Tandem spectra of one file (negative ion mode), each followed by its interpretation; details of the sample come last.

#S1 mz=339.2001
* 87.9723/19
* 92.0487/17
* 101.9404/21
* 110.8986/22
* 123.1004/16
* 183.0118/222 = C8H7O3S- loss of C11H24
* 184.0194/39 = C8H8O3S-•
* 303.0602/18
* 339.1996/999 = C19H31O3S- precursor
-> Ion formula probably C19H31O3S-. Elutes at 2.3 min. Collision energy 35.
Ranked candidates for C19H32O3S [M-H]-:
- 4-tridecan-3-ylbenzenesulfonic acid, CCCCCCCCCCC(CC)c1ccc(S(=O)(=O)O)cc1, p=10%
- 4-tridecylbenzenesulfonic acid, CCCCCCCCCCCCCc1ccc(S(=O)(=O)O)cc1, p=5%
- 4-(5-methyldodecan-3-yl)benzenesulfonic acid, CCCCCCCC(C)CC(CC)c1ccc(S(=O)(=O)O)cc1, p=3%
- none of these, p=82%

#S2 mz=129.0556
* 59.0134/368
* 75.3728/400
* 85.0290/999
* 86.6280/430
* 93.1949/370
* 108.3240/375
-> The ion is C6H9O3-. Elutes at 2.3 min. Collision energy 35.

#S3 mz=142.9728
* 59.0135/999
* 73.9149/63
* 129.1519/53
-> Likely inorganic or metal-containing ion. This scan alone may not settle the call. The spectrum may be mixed. Elutes at 2.4 min. Collision energy 35.

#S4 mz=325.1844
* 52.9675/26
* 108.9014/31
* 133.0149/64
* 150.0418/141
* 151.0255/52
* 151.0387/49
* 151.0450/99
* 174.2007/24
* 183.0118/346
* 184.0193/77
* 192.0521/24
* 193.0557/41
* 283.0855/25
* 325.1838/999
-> Ion formula probably C18H29O3S-. This scan alone may not settle the call. Elutes at 2.4 min. Collision energy 35.

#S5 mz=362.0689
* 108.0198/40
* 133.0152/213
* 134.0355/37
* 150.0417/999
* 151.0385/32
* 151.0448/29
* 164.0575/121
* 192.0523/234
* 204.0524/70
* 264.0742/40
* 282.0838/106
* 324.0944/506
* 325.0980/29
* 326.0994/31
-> C12H15ClN5O6-; most likely C12H15N5O6 as [M+Cl]-. No structure assigned. Class: Purine nucleosides. What was isolated is the M+2 isotope of that ion. Elutes at 2.4 min. Collision energy 35.

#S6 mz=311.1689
* 89.0239/44 = C3H5O3-
* 92.9277/57
* 94.9245/104
* 149.9765/56
* 150.0013/37
* 150.0100/43
* 150.0415/47
* 183.0117/544 = C8H7O3S- loss of C9H20
* 184.0190/117 = C8H8O3S-•
* 191.9852/41
* 274.0922/70
* 311.1682/999 = C17H27O3S- precursor
-> C17H27O3S-; most likely C17H28O3S as [M-H]-. No structure assigned. Class: Benzene and substituted derivatives. Elutes at 2.4 min. Collision energy 35.
Ranked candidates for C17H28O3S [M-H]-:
- 4-undecylbenzenesulfonic acid, CCCCCCCCCCCc1ccc(S(=O)(=O)O)cc1, p=6%
- 4-undecan-3-ylbenzenesulfonic acid, CCCCCCCCC(CC)c1ccc(S(=O)(=O)O)cc1, p=4%
- none of these, p=90%

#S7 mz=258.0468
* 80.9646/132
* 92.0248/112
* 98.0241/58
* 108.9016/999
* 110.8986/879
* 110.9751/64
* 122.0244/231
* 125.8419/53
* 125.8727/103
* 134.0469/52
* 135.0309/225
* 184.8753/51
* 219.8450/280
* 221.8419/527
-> Likely inorganic or metal-containing ion. The spectrum may be mixed. Elutes at 2.4 min. Collision energy 35.

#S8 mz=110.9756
* 53.0788/48
* 54.9802/40
* 80.9648/999 = HO3S- loss of CH2O
* 99.0505/42
-> Ion formula probably CH3O4S-. The spectrum may be mixed. Elutes at 2.5 min. Collision energy 35.
Ranked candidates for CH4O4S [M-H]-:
- Hydroxymethanesulfonic acid, O=S(=O)(O)CO, p=26%
- none of these, p=74%

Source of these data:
Organism or sample type: Vibrio cholerae
Acquired on: Thermo Fusion Orbitrap
Study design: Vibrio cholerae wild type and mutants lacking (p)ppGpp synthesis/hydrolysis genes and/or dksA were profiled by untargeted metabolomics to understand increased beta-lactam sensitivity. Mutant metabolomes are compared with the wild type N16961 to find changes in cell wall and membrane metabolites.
Strain: N16961 background
Material: bacterial cells
Method: hilic neg
This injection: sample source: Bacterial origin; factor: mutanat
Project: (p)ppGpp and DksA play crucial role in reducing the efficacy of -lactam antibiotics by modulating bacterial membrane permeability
